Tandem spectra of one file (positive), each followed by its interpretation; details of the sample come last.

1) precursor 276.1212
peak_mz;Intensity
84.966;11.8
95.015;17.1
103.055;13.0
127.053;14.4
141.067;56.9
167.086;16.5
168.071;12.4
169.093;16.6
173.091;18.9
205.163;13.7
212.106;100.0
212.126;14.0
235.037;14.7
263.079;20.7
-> Losses from the precursor: CH2O2 + H2O to 212.106. By mass alone: 103.055 C8H7+. No confident formula. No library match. tR 16.4 min.

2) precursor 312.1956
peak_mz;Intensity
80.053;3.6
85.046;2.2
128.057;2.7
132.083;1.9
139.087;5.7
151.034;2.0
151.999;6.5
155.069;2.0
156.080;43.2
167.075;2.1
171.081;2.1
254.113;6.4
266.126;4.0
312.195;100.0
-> By mass alone: 156.080 C11H10N+. Ranked ion formulas (unconfirmed): C20H26NO2+, score 0.10. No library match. tR 16.4 min.

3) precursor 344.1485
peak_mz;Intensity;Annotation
91.055;8.2;C7H7+
101.025;13.8;
103.053;7.8;
120.081;65.6;C8H10N+
137.060;100.0;C8H9O2+
152.064;6.3;
153.064;19.1;
166.083;15.5;
179.074;18.4;C13H9N+•
189.047;9.4;
326.072;12.4;
327.075;54.3;
-> Best ion formula, uncertain: C19H22NO5+. A better scan would help confirm this. tR 16.4 min.
Chance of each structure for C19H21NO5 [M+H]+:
  0.12 COc1cc(CNC(=O)CCc2ccc(OC(C)=O)cc2)ccc1O
  0.88 none of these

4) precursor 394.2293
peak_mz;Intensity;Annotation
105.069;4.0;C8H9+
147.071;4.8;
150.030;6.5;C6H4N3O2+
162.096;3.4;
182.081;8.9;C9H12NO3+
201.127;3.7;
206.109;7.6;C16H14+•
212.070;5.7;C13H10NO2+ (C5H23N2NaO3 lost)
235.139;16.1;
281.137;20.9;
281.152;60.4;
394.235;100.0;C18H33N3NaO5+ precursor
-> C18H33N3NaO5+; most likely C18H33N3O5 as [M+Na]+. No structure assigned. tR 16.4 min.

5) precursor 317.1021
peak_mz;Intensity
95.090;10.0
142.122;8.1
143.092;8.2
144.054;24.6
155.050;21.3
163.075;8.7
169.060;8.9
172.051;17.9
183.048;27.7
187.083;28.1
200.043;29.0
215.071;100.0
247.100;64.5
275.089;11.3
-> Best ion formula, uncertain: C17H17O6+. tR 16.5 min.

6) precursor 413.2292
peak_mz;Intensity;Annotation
67.059;18.6;
81.069;13.0;C6H9+
81.076;13.0;
95.086;26.4;C7H11+
137.140;15.9;
147.114;18.5;
243.210;58.1;
261.219;71.0;C16H30NaO+ (C7H4O4 lost)
279.231;100.0;
279.249;33.9;
297.237;26.3;
297.251;19.0;
325.139;18.3;
395.163;23.5;
-> Best ion formula, uncertain: C23H34NaO5+. tR 16.5 min.

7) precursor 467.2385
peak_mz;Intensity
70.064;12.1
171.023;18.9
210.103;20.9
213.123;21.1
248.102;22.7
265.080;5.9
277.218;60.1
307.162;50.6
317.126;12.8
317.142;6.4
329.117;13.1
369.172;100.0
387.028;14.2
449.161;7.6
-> By mass alone: 70.064 C4H8N+. Ranked ion formulas (unconfirmed): C23H35N2O8+, score 0.13. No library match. tR 16.5 min.

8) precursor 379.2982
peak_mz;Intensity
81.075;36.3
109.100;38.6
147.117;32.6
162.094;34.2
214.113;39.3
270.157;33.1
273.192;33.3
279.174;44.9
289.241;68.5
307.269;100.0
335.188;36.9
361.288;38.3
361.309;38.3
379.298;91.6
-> Losses from the precursor: H2O to 361.288. By mass alone: 147.117 C11H15+. No confident formula. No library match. tR 16.5 min.

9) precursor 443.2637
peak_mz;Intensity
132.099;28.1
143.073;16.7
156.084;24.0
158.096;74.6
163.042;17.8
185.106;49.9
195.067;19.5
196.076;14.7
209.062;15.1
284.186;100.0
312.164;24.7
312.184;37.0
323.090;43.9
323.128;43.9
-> By mass alone: 158.096 C11H12N+. No confident formula. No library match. tR 16.5 min.

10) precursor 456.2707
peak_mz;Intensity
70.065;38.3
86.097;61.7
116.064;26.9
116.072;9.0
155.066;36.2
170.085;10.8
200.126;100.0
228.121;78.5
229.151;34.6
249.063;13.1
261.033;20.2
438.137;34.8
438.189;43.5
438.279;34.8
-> By mass alone: 116.072 C5H10NO2+, 86.097 C5H12N+, 70.065 C4H8N+. No confident formula. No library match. tR 16.5 min.

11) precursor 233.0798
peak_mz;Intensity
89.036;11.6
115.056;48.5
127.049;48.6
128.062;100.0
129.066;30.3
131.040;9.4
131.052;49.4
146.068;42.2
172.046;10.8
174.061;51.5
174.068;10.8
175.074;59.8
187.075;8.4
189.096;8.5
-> The ion is C13H13O4+. Much of the strong signal is not assigned to this ion. tR 16.5 min.

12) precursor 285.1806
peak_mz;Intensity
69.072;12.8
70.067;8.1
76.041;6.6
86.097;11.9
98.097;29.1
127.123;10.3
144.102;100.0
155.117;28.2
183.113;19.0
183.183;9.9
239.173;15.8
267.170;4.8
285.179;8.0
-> Ranked ion formulas (unconfirmed): C14H25N2O4+, score 0.89. Top candidate: [M+H]+ of C14H24N2O4. If C14H25N2O4+: main product ions: 267.170 C14H23N2O3+, 183.113 C9H15N2O2+, 144.102 C7H14NO2+, 127.123 C7H15N2+, 98.097 C6H12N+, 86.097 C5H12N+. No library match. tR 16.5 min.

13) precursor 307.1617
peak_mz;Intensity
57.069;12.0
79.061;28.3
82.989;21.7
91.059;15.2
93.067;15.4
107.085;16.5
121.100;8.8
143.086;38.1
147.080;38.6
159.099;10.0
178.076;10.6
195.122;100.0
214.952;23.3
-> By mass alone: 107.085 C8H11+. No confident formula. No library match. tR 16.5 min.

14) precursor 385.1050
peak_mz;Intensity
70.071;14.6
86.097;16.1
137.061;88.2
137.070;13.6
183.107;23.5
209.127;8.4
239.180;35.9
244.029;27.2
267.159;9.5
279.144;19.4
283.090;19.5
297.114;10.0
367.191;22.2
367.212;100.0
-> By mass alone: 137.061 C8H9O2+, 86.097 C5H12N+. No confident formula. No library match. tR 16.5 min.

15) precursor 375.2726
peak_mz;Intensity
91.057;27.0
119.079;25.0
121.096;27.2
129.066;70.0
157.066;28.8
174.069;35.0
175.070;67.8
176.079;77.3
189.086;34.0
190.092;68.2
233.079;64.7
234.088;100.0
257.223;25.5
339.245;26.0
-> By mass alone: 129.066 C5H9N2O2+. No confident formula. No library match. tR 16.5 min.

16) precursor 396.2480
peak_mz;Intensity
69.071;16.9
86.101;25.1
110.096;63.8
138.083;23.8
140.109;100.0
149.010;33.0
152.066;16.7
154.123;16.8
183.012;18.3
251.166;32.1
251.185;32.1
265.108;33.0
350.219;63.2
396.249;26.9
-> By mass alone: 154.123 C9H16NO+, 69.071 C5H9+. No confident formula. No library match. tR 16.5 min.

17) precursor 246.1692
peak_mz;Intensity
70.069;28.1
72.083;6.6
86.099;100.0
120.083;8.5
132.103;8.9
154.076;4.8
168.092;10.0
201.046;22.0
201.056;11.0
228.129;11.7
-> Best ion formula, uncertain: C12H24NO4+. Much of the strong signal is not assigned to this ion. tR 16.6 min.

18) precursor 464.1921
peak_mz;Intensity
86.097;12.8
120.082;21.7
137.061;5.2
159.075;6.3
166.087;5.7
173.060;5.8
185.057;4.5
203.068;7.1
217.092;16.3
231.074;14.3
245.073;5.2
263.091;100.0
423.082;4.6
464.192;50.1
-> By mass alone: 120.082 C8H10N+, 86.097 C5H12N+. No confident formula. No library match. tR 16.6 min.

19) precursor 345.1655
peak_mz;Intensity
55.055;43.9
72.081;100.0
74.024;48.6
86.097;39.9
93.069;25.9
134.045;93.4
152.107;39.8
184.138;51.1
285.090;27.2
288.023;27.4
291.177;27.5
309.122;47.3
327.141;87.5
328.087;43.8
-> By mass alone: 86.097 C5H12N+, 74.024 C2H4NO2+, 72.081 C4H10N+, 55.055 C4H7+. No confident formula. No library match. tR 16.6 min.

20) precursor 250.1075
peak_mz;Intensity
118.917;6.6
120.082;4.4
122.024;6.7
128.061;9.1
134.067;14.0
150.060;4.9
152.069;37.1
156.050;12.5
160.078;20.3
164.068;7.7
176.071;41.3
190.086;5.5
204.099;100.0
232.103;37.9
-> C13H16NO4+; most likely C13H15NO4 as [M+H]+. No structure assigned. tR 16.6 min.

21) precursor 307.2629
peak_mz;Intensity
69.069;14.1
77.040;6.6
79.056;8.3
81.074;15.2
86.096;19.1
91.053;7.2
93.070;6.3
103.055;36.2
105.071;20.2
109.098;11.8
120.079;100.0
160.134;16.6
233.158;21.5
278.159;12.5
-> By mass alone: 105.071 C8H9+, 103.055 C8H7+, 93.070 C7H9+, 86.096 C5H12N+, 69.069 C5H9+. No confident formula. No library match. tR 16.6 min.

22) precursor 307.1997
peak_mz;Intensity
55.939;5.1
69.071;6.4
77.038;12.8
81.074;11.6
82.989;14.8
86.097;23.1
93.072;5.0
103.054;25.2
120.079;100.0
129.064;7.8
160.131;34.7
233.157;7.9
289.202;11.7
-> By mass alone: 103.054 C8H7+, 86.097 C5H12N+, 69.071 C5H9+. No confident formula. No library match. tR 16.6 min.

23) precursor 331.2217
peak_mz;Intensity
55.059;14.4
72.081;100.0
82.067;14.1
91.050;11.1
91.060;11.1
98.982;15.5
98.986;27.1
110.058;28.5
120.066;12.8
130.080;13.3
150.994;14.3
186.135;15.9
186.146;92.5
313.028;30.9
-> By mass alone: 120.066 C4H10NO3+, 72.081 C4H10N+. No confident formula. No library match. tR 16.6 min.

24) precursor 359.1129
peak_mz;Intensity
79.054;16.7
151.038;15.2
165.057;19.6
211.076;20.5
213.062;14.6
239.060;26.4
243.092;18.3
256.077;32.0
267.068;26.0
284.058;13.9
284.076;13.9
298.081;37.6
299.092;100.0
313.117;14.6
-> Losses from the precursor: C2H4O2 to 299.092. No confident formula. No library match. tR 16.6 min.

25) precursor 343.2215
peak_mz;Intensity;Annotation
67.054;7.0;C5H7+
71.054;8.2;
81.035;6.2;
86.097;100.0;C5H12N+
98.056;8.5;
99.046;58.7;
101.026;6.9;
156.053;5.7;
166.123;38.9;C10H16NO+ (C7H15NO4 lost)
184.131;35.5;
194.116;6.4;
212.128;15.8;C11H18NO3+ (C6H13NO2 lost)
222.093;6.8;
223.155;5.1;C10H23O5+ (C7H8N2 lost)
-> C17H31N2O5+; most likely C17H30N2O5 as [M+H]+. No structure assigned. Likely class: Carboxylic acids and derivatives. tR 16.6 min.

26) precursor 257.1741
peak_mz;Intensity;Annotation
55.019;16.9;C3H3O+
57.037;12.6;
77.040;12.0;
79.052;6.8;
81.070;10.3;C6H9+ (C8H16O4 lost)
97.065;39.6;C6H9O+ (C8H16O3 lost)
105.068;9.4;
113.059;12.9;C6H9O2+ (C8H16O2 lost)
127.117;7.7;
129.067;7.8;
161.128;18.3;
193.159;100.0;C13H21O+ (CH2O2 + H2O lost)
197.149;6.4;
221.157;6.8;
-> Best ion formula, uncertain: C14H25O4+. A better scan would help confirm this. tR 16.6 min.

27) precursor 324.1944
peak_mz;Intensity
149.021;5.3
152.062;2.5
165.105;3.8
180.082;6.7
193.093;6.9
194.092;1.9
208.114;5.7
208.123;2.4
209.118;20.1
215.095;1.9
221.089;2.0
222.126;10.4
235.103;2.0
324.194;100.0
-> Ranked ion formulas (unconfirmed): C13H30N3O4S+, score 0.56. Top candidate: [M+H]+ of C13H29N3O4S. If C13H30N3O4S+: peaks explained: 222.126 C8H20N3O2S+, 208.114 C12H18NS+, 165.105 C6H17N2OS+. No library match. tR 16.6 min.

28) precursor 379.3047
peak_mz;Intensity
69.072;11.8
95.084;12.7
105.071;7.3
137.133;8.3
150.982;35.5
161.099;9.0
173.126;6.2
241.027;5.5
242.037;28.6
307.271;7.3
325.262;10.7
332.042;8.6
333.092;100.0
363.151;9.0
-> By mass alone: 137.133 C10H17+, 105.071 C8H9+. No confident formula. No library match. tR 16.6 min.

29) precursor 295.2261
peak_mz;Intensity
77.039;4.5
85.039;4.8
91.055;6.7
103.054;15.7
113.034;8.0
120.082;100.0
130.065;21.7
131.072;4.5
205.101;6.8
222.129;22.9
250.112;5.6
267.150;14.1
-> By mass alone: 91.055 C7H7+. No confident formula. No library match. tR 16.7 min.

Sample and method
Source given for the study: vinegar
Acquired on: Agilent 5977B,  TripleTOF5600
Sample metadata: material: commercial vinegar
Study: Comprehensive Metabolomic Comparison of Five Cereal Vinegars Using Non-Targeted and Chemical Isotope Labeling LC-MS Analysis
Keywords: GC-MS, LC-MS
